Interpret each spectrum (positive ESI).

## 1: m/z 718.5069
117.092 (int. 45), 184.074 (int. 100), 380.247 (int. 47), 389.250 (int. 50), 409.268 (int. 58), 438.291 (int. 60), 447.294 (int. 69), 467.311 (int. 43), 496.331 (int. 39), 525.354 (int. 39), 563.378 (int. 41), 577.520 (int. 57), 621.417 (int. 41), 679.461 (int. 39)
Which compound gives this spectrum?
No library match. Formula candidates: C38H73NO9P+, score 0.08. It comes off at 568 s.

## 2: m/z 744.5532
115.076 (int. 67) = C6H11O2+, 117.092 (int. 100) = C6H13O2+, 157.122 (int. 36) = C9H17O2+, 175.133 (int. 76) = C9H19O3+, 184.073 (int. 45) = C5H15NO4P+, 233.175 (int. 42) = C12H25O4+, 389.251 (int. 71), 447.293 (int. 91), 505.335 (int. 78) = C26H50O7P+, 563.376 (int. 66) = C29H56O8P+, 603.534 (int. 36) = C39H71O4+, 621.420 (int. 55), 679.460 (int. 44), 737.500 (int. 37)
Which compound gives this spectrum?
Ion formula probably C41H79NO8P+. It comes off at 568 s.

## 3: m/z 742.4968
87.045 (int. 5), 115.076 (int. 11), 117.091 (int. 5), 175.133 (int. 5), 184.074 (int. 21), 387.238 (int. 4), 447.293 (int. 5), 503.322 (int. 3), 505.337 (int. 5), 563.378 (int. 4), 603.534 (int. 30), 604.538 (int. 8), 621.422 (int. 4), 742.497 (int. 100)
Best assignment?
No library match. Formula candidates: C40H73NO9P+, score 0.10. Small ions: 87.045 C4H7O2+. It comes off at 573 s.

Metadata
Species: Homo sapiens
Instrument: maXis
Preparation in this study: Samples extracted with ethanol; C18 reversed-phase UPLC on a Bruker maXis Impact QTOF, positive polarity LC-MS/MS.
Material: oral cavity swab
Method: C18 RP-UPLC maXis Impact positive mode
Clinical group: healthy late preterm infant
Tags: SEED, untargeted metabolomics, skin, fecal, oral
